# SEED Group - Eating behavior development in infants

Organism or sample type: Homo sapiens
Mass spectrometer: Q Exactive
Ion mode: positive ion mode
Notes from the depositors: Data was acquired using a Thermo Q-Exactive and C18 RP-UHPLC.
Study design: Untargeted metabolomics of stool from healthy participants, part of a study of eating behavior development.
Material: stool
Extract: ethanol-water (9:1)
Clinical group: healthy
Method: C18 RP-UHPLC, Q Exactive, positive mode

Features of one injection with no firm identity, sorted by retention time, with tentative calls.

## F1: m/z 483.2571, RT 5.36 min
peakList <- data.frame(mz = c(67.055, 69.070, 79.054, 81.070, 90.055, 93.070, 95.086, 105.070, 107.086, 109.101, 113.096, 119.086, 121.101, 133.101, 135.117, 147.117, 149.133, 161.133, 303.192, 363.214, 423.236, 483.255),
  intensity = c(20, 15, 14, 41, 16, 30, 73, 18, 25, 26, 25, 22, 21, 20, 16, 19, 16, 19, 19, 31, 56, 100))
Mass differences fit C2H4O2 to 423.236, C6H12O6 to 303.192. Fragments with one fitting formula: 161.133 C12H17+, 149.133 C11H17+, 147.117 C11H15+, 135.117 C10H15+, 133.101 C10H13+, 119.086 C9H11+, 109.101 C8H13+, 107.086 C8H11+, 105.070 C8H9+, 95.086 C7H11+, 93.070 C7H9+, 90.055 C3H8NO2+, 81.070 C6H9+, 79.054 C6H7+, 69.070 C5H9+, 67.055 C5H7+.

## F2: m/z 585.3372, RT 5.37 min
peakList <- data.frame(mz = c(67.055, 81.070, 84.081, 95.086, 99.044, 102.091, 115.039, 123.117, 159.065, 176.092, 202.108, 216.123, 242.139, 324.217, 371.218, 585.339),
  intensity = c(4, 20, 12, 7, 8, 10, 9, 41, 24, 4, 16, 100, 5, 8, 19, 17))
Ion formula probably C29H49N2O10+. (p = 0.58).
Annotated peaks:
- 67.055 = C5H7+
- 81.070 = C6H9+
- 84.081 = C5H10N+
- 95.086 = C7H11+
- 99.044 = C5H7O2+
- 102.091 = C5H12NO+
- 115.039 = C5H7O3+
- 123.117 = C9H15+
- 159.065 = C7H11O4+
- 176.092 = C7H14NO4+
- 202.108 = C9H16NO4+
- 216.123 = C10H18NO4+
- 242.139 = C12H20NO4+
- 324.217 = C18H30NO4+
- 371.218 = C18H31N2O6+
- 585.339 = C29H49N2O10+ precursor

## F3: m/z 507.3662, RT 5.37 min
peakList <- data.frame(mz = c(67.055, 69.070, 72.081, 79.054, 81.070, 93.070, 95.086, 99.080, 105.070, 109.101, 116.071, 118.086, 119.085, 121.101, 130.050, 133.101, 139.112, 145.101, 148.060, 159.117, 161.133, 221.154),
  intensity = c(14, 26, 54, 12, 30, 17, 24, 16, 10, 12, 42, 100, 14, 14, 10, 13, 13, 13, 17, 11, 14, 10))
Ion formula probably C30H51O6+. This scan alone may not settle the call. (p = 0.74).
Annotated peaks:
- 67.055 = C5H7+
- 69.070 = C5H9+
- 79.054 = C6H7+
- 81.070 = C6H9+
- 93.070 = C7H9+
- 95.086 = C7H11+
- 99.080 = C6H11O+
- 105.070 = C8H9+
- 109.101 = C8H13+
- 119.085 = C9H11+
- 133.101 = C10H13+
- 139.112 = C9H15O+
- 145.101 = C11H13+
- 159.117 = C12H15+
- 161.133 = C12H17+
- 221.154 = C14H21O2+

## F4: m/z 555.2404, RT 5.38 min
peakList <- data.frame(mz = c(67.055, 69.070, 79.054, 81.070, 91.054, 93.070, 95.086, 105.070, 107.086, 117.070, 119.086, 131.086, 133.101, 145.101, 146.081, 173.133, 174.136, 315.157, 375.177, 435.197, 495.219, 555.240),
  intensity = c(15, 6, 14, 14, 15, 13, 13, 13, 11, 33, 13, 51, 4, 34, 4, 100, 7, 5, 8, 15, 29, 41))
Ion formula probably C25H40NaO12+. This ion alone may not settle the call. (p = 0.73).
Annotated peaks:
- 67.055 = C5H7+
- 69.070 = C5H9+
- 79.054 = C6H7+
- 81.070 = C6H9+
- 91.054 = C7H7+
- 93.070 = C7H9+
- 95.086 = C7H11+
- 105.070 = C8H9+
- 107.086 = C8H11+
- 117.070 = C9H9+
- 119.086 = C9H11+
- 131.086 = C10H11+
- 133.101 = C10H13+
- 145.101 = C11H13+
- 173.133 = C13H17+
- 315.157 = C17H24NaO4+
- 375.177 = C19H28NaO6+
- 435.197 = C21H32NaO8+
- 495.219 = C23H36NaO10+ (loss of C2H4O2)
- 555.240 = C25H40NaO12+ precursor

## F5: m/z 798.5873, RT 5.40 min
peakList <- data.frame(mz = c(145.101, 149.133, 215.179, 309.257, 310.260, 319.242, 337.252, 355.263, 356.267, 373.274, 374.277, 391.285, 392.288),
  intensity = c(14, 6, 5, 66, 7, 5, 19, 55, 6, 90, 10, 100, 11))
Likely 12-Ketolithocholic acid, CC(CCC(=O)O)C1CCC2C3CCC4CC(O)CCC4(C)C3CC(=O)C12C or a close isomer (C24H38O4, [2M+NH4]+). Likely class: Steroids and steroid derivatives. This ion alone may not settle the call. (p = 0.78).
Annotated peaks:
- 145.101 = C11H13+
- 149.133 = C11H17+
- 215.179 = C16H23+
- 309.257 = C23H33+
- 319.242 = C24H31+
- 337.252 = C24H33O+
- 355.263 = C24H35O2+
- 373.274 = C24H37O3+
- 391.285 = C24H39O4+

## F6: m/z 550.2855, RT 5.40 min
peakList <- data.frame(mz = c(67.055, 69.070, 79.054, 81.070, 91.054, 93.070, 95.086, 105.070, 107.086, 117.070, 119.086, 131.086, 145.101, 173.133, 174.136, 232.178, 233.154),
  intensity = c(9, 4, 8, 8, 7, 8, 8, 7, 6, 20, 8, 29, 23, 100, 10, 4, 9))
C25H44NO12+; most likely C25H40O12 as [M+NH4]+. No structure assigned. (p = 0.78).
Annotated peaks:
- 67.055 = C5H7+
- 69.070 = C5H9+
- 79.054 = C6H7+
- 81.070 = C6H9+
- 91.054 = C7H7+
- 93.070 = C7H9+
- 95.086 = C7H11+
- 105.070 = C8H9+
- 107.086 = C8H11+
- 117.070 = C9H9+
- 119.086 = C9H11+
- 131.086 = C10H11+
- 145.101 = C11H13+
- 173.133 = C13H17+
- 233.154 = C15H21O2+

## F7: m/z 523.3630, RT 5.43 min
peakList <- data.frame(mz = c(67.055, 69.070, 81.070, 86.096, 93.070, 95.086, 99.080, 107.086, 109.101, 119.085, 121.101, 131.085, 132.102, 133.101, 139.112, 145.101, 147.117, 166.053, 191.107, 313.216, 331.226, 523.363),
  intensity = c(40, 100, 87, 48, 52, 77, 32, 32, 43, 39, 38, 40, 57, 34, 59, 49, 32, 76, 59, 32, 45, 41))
Fragments with one fitting formula: 147.117 C11H15+, 145.101 C11H13+, 133.101 C10H13+, 131.085 C10H11+, 119.085 C9H11+, 109.101 C8H13+, 107.086 C8H11+, 95.086 C7H11+, 93.070 C7H9+, 86.096 C5H12N+, 81.070 C6H9+, 69.070 C5H9+, 67.055 C5H7+. Possible markers: 86.096 (leucine or isoleucine immonium).

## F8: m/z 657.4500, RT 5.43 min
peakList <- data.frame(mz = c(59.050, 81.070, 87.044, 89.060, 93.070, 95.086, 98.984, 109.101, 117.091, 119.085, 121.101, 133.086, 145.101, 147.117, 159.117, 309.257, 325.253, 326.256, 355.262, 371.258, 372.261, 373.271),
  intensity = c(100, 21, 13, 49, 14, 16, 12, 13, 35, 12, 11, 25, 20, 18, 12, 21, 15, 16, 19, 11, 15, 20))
Fragments with one fitting formula: 159.117 C12H15+, 147.117 C11H15+, 145.101 C11H13+, 133.086 C6H13O3+, 119.085 C9H11+, 109.101 C8H13+, 95.086 C7H11+, 93.070 C7H9+, 89.060 C4H9O2+, 87.044 C4H7O2+, 81.070 C6H9+, 59.050 C3H7O+. Possible markers: 133.086 (polyethylene glycol unit), 89.060 (polyethylene glycol unit).

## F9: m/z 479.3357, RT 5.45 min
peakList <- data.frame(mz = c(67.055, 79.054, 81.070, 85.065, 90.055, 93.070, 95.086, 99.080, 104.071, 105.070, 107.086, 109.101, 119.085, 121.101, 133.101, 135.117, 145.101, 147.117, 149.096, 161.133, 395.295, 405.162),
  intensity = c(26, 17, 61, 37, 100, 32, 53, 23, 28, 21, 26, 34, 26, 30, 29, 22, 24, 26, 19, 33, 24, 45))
The ion is C28H47O6+. (p = 0.96).
Annotated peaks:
- 67.055 = C5H7+
- 79.054 = C6H7+
- 81.070 = C6H9+
- 85.065 = C5H9O+
- 93.070 = C7H9+
- 95.086 = C7H11+
- 99.080 = C6H11O+
- 105.070 = C8H9+
- 107.086 = C8H11+
- 109.101 = C8H13+
- 119.085 = C9H11+
- 133.101 = C10H13+
- 135.117 = C10H15+
- 145.101 = C11H13+
- 147.117 = C11H15+
- 149.096 = C10H13O+
- 161.133 = C12H17+
- 395.295 = C27H39O2+ (loss of CH8O4)

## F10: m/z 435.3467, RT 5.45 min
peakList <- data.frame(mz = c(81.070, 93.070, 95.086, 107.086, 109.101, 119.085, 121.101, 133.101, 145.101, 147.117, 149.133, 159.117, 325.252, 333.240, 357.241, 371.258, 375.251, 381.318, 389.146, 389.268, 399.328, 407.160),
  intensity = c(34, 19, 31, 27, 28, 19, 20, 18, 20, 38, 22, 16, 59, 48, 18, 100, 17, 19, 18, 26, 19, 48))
Ion formula probably C27H47O4+. Likely class: Steroids and steroid derivatives. (p = 0.70).
Annotated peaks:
- 81.070 = C6H9+
- 93.070 = C7H9+
- 95.086 = C7H11+
- 107.086 = C8H11+
- 109.101 = C8H13+
- 119.085 = C9H11+
- 133.101 = C10H13+
- 145.101 = C11H13+
- 147.117 = C11H15+
- 149.133 = C11H17+
- 159.117 = C12H15+
- 399.328 = C27H43O2+ (loss of 2 H2O)

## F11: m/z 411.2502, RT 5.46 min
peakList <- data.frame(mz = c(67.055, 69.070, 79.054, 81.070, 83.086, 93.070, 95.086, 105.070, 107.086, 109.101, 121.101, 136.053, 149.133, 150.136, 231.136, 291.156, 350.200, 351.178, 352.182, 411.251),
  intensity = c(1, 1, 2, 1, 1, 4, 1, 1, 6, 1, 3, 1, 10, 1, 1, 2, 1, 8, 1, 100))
Ion formula probably C24H36NaO4+. (p = 0.51).
Annotated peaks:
- 67.055 = C5H7+
- 69.070 = C5H9+
- 79.054 = C6H7+
- 81.070 = C6H9+
- 83.086 = C6H11+
- 93.070 = C7H9+
- 95.086 = C7H11+
- 105.070 = C8H9+
- 107.086 = C8H11+
- 109.101 = C8H13+
- 149.133 = C11H17+
- 231.136 = C13H20NaO2+
- 291.156 = C15H24NaO4+
- 411.251 = C24H36NaO4+ precursor

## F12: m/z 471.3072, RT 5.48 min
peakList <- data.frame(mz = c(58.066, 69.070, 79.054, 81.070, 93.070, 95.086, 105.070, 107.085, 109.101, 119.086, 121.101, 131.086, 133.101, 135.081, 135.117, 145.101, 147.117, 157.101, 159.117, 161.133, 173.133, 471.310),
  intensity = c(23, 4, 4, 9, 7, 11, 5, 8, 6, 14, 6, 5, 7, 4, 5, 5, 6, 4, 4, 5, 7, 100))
Ion formula probably C27H44NaO5+. Likely class: Steroids and steroid derivatives. This ion alone may not settle the call. (p = 0.88).
Annotated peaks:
- 69.070 = C5H9+
- 79.054 = C6H7+
- 81.070 = C6H9+
- 93.070 = C7H9+
- 95.086 = C7H11+
- 105.070 = C8H9+
- 107.085 = C8H11+
- 109.101 = C8H13+
- 119.086 = C9H11+
- 131.086 = C10H11+
- 133.101 = C10H13+
- 135.081 = C9H11O+
- 135.117 = C10H15+
- 145.101 = C11H13+
- 147.117 = C11H15+
- 157.101 = C12H13+
- 159.117 = C12H15+
- 161.133 = C12H17+
- 173.133 = C13H17+
- 471.310 = C27H44NaO5+ precursor

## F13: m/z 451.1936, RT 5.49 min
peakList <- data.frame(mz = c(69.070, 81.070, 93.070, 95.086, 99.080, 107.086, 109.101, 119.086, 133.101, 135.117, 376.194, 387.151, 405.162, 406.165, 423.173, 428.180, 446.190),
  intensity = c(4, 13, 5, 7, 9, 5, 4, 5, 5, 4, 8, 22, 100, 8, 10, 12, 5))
Fragments with one fitting formula: 119.086 C9H11+, 107.086 C8H11+, 95.086 C7H11+, 93.070 C7H9+, 81.070 C6H9+.

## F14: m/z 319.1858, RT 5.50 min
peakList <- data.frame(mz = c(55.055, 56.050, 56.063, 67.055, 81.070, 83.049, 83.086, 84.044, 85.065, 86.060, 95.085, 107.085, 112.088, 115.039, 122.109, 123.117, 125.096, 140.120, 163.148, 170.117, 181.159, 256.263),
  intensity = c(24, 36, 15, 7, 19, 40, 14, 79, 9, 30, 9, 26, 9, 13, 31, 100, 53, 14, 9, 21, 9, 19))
C14H27N2O6+; most likely C14H23NO6 as [M+NH4]+. No structure assigned. This ion alone may not settle the call. (p = 0.90).
Annotated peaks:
- 55.055 = C4H7+
- 56.050 = C3H6N+
- 67.055 = C5H7+
- 81.070 = C6H9+
- 83.049 = C5H7O+
- 83.086 = C6H11+
- 84.044 = C4H6NO+
- 85.065 = C5H9O+
- 86.060 = C4H8NO+
- 95.085 = C7H11+
- 107.085 = C8H11+
- 115.039 = C5H7O3+
- 123.117 = C9H15+
- 125.096 = C8H13O+
- 163.148 = C12H19+
- 170.117 = C9H16NO2+
- 181.159 = C12H21O+

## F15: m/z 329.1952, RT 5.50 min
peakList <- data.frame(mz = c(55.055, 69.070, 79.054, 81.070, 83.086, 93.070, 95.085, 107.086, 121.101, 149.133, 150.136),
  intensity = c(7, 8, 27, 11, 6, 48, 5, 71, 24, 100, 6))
C17H29O6+; most likely C17H28O6 as [M+H]+. No structure assigned. (p = 0.88).
Annotated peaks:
- 55.055 = C4H7+
- 69.070 = C5H9+
- 79.054 = C6H7+
- 81.070 = C6H9+
- 83.086 = C6H11+
- 93.070 = C7H9+
- 95.085 = C7H11+
- 107.086 = C8H11+
- 149.133 = C11H17+
